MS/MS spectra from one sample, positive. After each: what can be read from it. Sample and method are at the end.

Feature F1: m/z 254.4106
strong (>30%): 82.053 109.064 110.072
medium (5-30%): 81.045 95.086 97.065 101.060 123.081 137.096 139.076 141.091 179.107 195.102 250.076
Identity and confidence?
No formula scored well. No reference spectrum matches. RT = 8.2 min

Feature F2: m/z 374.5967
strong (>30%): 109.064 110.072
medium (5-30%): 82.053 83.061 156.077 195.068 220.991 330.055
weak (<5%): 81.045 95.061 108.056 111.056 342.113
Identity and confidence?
Small ions: 156.077 C6H10N3O2+, 110.072 C5H8N3+, 83.061 C4H7N2+. No formula scored well. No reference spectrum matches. RT = 8.2 min

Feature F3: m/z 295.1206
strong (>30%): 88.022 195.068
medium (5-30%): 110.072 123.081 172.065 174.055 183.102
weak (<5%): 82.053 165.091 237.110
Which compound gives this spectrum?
Small ions: 123.081 C8H11O+, 110.072 C5H8N3+. No formula scored well. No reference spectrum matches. RT = 8.2 min

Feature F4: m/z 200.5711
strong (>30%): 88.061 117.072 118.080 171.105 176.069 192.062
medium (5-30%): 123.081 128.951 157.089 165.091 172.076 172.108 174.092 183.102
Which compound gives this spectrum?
No formula scored well. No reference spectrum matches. RT = 8.2 min

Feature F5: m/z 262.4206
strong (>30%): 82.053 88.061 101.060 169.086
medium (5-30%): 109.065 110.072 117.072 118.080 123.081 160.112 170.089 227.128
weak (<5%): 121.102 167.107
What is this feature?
No formula scored well. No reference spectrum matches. RT = 8.2 min

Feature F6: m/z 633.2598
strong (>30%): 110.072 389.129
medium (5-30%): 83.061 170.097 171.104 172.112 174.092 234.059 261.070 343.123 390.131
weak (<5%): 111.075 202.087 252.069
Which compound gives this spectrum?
Small ions: 172.112 C12H14N+, 110.072 C5H8N3+, 83.061 C4H7N2+. No formula scored well. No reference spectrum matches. RT = 8.2 min

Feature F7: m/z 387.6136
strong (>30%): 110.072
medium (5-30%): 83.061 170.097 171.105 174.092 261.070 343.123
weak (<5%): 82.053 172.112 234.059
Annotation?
Small ions: 110.072 C5H8N3+, 83.061 C4H7N2+. No formula scored well. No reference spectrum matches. RT = 8.2 min

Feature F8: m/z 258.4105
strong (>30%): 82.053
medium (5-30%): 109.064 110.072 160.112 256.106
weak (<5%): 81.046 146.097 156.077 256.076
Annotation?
No formula scored well. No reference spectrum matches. RT = 8.2 min

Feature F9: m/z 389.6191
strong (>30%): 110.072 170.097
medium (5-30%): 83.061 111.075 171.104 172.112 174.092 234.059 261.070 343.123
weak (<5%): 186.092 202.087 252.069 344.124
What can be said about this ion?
Small ions: 172.112 C12H14N+, 110.072 C5H8N3+, 83.061 C4H7N2+. No formula scored well. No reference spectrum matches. RT = 8.2 min

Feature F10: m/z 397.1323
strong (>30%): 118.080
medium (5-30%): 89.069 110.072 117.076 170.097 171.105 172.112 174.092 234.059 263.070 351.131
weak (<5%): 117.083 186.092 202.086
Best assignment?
Small ions: 172.112 C12H14N+, 110.072 C5H8N3+. No formula scored well. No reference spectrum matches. RT = 8.2 min

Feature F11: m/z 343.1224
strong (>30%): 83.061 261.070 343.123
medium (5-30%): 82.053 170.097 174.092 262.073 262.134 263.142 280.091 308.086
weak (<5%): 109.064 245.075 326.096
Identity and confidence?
Probably not a sample metabolite as such: calcium adduct ion, CaC15H26NO3Cl+. RT = 8.2 min

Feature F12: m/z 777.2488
strong (>30%): 110.072 [C5H8N3+] 389.129
medium (5-30%): 83.061 [C4H7N2+] 170.097 171.105 172.112 [C12H14N+] 174.092 234.059 261.070 343.123 390.131
weak (<5%): 111.075 202.087 370.168
What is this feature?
Ion formula probably C36H41N8O8S2+. Another ion of the same compound would help confirm this. RT = 8.2 min

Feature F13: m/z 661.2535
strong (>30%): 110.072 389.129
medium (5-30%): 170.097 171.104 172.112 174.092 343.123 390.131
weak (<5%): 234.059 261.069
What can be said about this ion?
Small ions: 172.112 C12H14N+, 110.072 C5H8N3+. No formula scored well. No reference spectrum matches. RT = 8.2 min

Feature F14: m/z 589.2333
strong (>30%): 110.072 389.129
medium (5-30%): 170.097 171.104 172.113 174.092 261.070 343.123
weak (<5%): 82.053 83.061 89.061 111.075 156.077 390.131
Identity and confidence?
Small ions: 172.113 C12H14N+, 110.072 C5H8N3+. No formula scored well. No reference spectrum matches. RT = 8.2 min

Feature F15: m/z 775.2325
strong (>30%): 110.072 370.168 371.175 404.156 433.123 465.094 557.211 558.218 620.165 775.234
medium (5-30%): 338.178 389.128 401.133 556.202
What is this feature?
Small ions: 110.072 C5H8N3+. No formula scored well. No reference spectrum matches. RT = 8.2 min

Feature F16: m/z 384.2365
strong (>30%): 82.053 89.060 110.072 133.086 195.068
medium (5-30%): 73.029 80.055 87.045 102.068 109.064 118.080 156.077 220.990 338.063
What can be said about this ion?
Small ions: 156.077 C6H10N3O2+, 133.086 C6H13O3+, 110.072 C5H8N3+, 89.060 C4H9O2+, 87.045 C4H7O2+, 73.029 C3H5O2+. No formula scored well. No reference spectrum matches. RT = 8.2 min

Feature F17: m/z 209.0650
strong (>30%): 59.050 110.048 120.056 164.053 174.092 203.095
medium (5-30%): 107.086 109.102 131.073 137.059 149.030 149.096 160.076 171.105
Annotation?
Small ions: 107.086 C8H11+, 59.050 C3H7O+. No formula scored well. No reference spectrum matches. RT = 8.2 min

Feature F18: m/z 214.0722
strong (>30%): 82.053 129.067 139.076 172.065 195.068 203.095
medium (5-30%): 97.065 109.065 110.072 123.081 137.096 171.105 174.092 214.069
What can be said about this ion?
Small ions: 110.072 C5H8N3+, 97.065 C6H9O+. No formula scored well. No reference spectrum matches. RT = 8.2 min

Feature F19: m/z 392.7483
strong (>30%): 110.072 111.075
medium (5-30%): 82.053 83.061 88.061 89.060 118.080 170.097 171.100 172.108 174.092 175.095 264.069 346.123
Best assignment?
Small ions: 172.108 C7H14N3O2+, 110.072 C5H8N3+, 89.060 C4H9O2+, 83.061 C4H7N2+. No formula scored well. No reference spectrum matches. RT = 8.2 min

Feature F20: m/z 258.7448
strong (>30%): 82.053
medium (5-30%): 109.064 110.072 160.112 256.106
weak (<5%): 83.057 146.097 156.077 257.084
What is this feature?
No formula scored well. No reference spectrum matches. RT = 8.2 min

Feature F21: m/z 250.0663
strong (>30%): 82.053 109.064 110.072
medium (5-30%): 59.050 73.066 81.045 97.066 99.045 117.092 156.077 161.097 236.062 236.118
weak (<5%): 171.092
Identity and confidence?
Small ions: 110.072 C5H8N3+, 97.066 C6H9O+, 81.045 C4H5N2+. No formula scored well. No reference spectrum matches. RT = 8.2 min

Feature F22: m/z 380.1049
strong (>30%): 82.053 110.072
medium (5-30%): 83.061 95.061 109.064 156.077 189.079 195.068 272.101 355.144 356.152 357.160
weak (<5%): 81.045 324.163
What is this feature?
Small ions: 156.077 C6H10N3O2+, 110.072 C5H8N3+, 95.061 C5H7N2+, 83.061 C4H7N2+. No formula scored well. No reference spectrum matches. RT = 8.2 min

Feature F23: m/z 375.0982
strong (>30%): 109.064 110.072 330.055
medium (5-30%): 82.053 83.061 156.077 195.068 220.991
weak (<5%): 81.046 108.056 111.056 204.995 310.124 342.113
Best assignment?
Small ions: 156.077 C6H10N3O2+, 110.072 C5H8N3+, 83.061 C4H7N2+. No formula scored well. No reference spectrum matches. RT = 8.2 min

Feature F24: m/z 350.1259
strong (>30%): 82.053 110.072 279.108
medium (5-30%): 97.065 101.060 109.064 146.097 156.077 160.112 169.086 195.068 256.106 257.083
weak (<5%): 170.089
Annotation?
Small ions: 160.112 C11H14N+, 156.077 C6H10N3O2+, 146.097 C10H12N+, 110.072 C5H8N3+, 101.060 C5H9O2+, 97.065 C6H9O+. No formula scored well. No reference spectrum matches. RT = 8.2 min

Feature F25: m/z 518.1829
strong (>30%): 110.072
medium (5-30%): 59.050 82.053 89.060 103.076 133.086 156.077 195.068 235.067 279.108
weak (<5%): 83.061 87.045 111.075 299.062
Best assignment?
Small ions: 156.077 C6H10N3O2+, 133.086 C6H13O3+, 110.072 C5H8N3+, 103.076 C5H11O2+, 89.060 C4H9O2+, 59.050 C3H7O+. No formula scored well. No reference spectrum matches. RT = 8.2 min

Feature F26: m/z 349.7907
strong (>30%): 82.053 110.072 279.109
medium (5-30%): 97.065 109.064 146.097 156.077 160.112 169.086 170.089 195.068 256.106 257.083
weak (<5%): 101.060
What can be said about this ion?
Small ions: 146.097 C10H12N+, 110.072 C5H8N3+, 97.065 C6H9O+. No formula scored well. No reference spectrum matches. RT = 8.3 min

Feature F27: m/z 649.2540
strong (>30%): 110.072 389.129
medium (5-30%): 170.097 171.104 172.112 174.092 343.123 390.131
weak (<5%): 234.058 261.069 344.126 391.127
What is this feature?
Small ions: 172.112 C12H14N+, 110.072 C5H8N3+. No formula scored well. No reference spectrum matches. RT = 8.3 min

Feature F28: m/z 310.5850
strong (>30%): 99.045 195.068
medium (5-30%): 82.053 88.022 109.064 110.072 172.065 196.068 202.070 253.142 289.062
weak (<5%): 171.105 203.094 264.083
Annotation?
Small ions: 110.072 C5H8N3+, 99.045 C5H7O2+. No formula scored well. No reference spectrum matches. RT = 8.3 min

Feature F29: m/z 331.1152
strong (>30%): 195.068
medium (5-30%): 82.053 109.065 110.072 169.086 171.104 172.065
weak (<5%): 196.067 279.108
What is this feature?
Small ions: 110.072 C5H8N3+. Candidate ion formulas, none certain: C14H15N6O4+ (73% of fragment height). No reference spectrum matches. RT = 8.3 min

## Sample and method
Source given for the study: environmental samples
Run details: method: amino acid targeted analysis; material: fracking fluid
Dataset: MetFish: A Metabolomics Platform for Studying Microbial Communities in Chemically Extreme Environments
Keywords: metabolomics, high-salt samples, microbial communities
